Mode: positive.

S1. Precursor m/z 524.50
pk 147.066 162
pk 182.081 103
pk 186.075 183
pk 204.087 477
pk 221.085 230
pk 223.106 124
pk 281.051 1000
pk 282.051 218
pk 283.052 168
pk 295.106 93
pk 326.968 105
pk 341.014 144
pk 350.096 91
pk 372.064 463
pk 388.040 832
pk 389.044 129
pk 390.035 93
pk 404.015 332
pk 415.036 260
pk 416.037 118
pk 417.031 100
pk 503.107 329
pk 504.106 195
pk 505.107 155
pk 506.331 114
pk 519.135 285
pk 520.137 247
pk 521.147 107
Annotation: Likely siloxane background ion. A better scan would help confirm this. Retention time: 5.5 min.

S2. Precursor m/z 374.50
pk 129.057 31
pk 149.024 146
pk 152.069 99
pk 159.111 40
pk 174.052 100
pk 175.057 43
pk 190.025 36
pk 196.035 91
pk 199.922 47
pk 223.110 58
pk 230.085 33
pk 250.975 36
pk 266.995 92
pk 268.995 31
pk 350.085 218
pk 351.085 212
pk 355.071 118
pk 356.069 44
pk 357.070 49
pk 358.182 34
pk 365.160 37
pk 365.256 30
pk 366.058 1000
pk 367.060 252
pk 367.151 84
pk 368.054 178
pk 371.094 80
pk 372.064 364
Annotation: Likely siloxane background ion. A better scan would help confirm this. Retention time: 5.5 min.

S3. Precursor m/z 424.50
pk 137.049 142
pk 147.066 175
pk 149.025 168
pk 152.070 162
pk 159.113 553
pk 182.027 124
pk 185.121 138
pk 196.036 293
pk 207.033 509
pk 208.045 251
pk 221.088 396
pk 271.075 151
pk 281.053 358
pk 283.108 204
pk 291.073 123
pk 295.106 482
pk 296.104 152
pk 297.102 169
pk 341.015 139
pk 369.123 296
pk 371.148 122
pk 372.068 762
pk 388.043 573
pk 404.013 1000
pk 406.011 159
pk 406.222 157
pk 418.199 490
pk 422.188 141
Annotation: Likely siloxane background ion. A better scan would help confirm this. Retention time: 5.5 min.

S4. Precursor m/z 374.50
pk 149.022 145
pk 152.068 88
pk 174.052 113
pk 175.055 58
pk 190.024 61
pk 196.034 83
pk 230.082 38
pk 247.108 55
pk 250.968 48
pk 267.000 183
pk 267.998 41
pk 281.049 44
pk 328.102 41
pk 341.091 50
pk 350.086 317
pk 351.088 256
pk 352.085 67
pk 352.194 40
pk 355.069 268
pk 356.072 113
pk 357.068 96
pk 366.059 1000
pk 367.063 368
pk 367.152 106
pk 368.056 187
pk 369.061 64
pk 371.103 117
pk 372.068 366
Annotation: Likely siloxane background ion. A better scan would help confirm this. Retention time: 5.5 min.

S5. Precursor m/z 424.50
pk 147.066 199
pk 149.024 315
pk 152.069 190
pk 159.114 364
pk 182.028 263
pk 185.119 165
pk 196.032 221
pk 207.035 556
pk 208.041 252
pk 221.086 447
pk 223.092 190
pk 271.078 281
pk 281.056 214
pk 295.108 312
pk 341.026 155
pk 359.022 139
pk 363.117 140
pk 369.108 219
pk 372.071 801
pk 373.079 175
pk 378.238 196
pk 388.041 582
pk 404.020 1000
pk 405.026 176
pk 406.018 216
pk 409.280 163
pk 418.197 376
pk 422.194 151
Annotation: Likely siloxane background ion. A better scan would help confirm this. Retention time: 5.5 min.

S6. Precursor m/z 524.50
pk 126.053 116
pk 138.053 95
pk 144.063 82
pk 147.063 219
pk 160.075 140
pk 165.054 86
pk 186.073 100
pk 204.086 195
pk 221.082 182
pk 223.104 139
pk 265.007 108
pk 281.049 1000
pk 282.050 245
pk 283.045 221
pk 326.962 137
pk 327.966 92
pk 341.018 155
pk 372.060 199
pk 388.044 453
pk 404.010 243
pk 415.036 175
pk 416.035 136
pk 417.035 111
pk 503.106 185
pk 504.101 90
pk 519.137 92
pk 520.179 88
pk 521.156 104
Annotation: Likely siloxane background ion. A better scan would help confirm this. Retention time: 5.5 min.

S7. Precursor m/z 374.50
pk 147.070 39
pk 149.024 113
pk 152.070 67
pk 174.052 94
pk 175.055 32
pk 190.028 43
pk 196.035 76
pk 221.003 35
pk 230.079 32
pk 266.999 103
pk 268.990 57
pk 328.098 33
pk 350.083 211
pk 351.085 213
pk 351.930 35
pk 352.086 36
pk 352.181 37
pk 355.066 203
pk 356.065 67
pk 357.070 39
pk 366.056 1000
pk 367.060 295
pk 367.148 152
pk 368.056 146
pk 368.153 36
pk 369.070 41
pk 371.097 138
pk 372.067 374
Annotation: Likely siloxane background ion. A better scan would help confirm this. Retention time: 5.5 min.

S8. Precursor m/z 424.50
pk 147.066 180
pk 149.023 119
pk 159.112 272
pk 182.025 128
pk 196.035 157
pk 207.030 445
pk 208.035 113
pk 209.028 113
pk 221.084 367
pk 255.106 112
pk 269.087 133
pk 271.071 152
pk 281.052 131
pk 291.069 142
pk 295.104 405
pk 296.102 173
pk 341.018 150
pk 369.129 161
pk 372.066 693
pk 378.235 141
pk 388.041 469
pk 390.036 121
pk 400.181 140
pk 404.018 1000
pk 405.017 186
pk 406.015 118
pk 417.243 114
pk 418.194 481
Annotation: Likely siloxane background ion. A better scan would help confirm this. Retention time: 5.5 min.

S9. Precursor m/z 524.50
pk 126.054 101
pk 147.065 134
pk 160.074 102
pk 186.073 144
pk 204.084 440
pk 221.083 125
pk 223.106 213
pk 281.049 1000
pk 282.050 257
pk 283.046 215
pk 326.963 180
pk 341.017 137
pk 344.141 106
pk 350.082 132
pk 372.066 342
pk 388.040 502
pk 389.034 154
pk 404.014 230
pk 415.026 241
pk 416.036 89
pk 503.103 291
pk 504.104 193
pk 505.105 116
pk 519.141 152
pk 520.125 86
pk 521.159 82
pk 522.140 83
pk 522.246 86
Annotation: Likely siloxane background ion. A better scan would help confirm this. Retention time: 5.5 min.

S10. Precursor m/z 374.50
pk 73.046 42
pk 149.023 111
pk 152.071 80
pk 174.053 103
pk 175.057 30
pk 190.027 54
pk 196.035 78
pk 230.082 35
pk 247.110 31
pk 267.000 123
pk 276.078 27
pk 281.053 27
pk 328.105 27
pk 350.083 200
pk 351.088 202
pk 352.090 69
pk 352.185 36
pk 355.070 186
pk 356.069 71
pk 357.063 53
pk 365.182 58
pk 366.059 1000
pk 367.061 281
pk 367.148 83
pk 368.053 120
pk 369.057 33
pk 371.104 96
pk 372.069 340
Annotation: Likely siloxane background ion. A better scan would help confirm this. Retention time: 5.5 min.

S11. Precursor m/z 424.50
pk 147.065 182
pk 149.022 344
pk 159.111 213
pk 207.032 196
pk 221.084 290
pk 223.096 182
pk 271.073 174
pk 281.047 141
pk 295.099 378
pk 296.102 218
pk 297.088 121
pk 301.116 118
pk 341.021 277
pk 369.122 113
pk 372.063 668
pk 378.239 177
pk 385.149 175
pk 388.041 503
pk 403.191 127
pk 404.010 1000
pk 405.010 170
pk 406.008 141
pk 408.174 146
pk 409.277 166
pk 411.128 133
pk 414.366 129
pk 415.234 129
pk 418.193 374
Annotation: Likely siloxane background ion. A better scan would help confirm this. Retention time: 5.5 min.

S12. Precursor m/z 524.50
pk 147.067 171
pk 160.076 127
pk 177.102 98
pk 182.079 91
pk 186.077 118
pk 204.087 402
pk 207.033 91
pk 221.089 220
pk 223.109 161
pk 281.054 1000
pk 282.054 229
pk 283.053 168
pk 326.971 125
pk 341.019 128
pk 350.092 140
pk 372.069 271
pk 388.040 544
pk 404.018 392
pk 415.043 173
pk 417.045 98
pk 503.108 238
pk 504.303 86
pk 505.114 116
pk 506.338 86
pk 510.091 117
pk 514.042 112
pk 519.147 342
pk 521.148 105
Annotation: Likely siloxane background ion. A better scan would help confirm this. Retention time: 5.5 min.

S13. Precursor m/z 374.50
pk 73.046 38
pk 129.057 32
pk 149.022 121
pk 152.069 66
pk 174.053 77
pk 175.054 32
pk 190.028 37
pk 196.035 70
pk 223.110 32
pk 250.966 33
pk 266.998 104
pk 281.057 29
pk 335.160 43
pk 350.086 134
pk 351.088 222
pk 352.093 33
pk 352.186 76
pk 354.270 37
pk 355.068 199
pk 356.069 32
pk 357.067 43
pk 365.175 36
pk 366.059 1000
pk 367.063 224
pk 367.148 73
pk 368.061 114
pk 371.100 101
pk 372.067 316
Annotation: Likely siloxane background ion. A better scan would help confirm this. Retention time: 5.5 min.

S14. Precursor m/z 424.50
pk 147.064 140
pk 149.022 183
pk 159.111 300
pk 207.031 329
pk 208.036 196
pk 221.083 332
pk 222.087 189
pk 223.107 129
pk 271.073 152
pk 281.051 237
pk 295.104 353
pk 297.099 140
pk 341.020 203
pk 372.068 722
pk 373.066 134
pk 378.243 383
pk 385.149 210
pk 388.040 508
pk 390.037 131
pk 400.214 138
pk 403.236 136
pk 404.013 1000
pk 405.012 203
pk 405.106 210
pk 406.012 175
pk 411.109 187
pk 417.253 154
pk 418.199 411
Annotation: Likely siloxane background ion. A better scan would help confirm this. Retention time: 5.5 min.

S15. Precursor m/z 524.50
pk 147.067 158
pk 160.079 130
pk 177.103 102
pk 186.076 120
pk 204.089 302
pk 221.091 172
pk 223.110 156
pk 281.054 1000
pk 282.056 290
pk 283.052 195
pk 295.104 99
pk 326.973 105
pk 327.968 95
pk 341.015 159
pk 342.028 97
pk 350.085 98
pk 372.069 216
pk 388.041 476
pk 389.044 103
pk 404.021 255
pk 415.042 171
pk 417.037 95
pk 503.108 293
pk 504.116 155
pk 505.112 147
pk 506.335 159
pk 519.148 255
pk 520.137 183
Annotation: Likely siloxane background ion. A better scan would help confirm this. Retention time: 5.5 min.

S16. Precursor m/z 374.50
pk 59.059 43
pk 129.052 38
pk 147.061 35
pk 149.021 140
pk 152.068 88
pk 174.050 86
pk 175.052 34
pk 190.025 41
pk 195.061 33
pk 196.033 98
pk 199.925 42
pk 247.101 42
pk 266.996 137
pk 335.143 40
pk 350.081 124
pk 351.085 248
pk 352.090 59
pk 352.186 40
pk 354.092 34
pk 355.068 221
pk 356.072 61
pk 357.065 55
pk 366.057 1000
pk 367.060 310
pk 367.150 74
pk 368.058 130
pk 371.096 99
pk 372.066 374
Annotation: Likely siloxane background ion. A better scan would help confirm this. Retention time: 5.5 min.

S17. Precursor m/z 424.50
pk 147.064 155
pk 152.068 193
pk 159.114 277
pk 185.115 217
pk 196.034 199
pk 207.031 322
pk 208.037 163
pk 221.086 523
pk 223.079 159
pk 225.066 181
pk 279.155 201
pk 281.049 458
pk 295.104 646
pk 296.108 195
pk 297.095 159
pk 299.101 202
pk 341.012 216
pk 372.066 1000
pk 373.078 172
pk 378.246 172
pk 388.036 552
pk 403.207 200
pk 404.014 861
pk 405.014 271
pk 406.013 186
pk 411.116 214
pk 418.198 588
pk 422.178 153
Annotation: Likely siloxane background ion. A better scan would help confirm this. Retention time: 5.5 min.

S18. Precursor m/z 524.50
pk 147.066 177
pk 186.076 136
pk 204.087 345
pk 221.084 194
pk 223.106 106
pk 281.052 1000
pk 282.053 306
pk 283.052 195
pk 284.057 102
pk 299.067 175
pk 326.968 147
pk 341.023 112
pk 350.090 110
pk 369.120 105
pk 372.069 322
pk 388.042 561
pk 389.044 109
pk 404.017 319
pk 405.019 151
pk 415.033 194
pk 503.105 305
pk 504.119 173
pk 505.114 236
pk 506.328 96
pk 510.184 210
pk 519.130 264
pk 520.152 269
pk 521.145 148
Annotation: Likely siloxane background ion. A better scan would help confirm this. Retention time: 5.5 min.

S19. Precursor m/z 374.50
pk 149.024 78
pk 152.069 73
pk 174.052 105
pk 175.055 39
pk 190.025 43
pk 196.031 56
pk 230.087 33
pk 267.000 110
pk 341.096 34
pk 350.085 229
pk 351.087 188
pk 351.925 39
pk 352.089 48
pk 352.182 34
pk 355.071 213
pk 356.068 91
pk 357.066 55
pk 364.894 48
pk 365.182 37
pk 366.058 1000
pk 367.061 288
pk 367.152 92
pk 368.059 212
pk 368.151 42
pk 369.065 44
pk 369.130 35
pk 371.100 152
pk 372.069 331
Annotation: Likely siloxane background ion. A better scan would help confirm this. Retention time: 5.5 min.

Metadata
Organism: Homo sapiens
Acquired on: TripleTOF 5600+
Sample: material: serum; clinical group: NASH without carcinoma; method: SWATH positive mode
Study: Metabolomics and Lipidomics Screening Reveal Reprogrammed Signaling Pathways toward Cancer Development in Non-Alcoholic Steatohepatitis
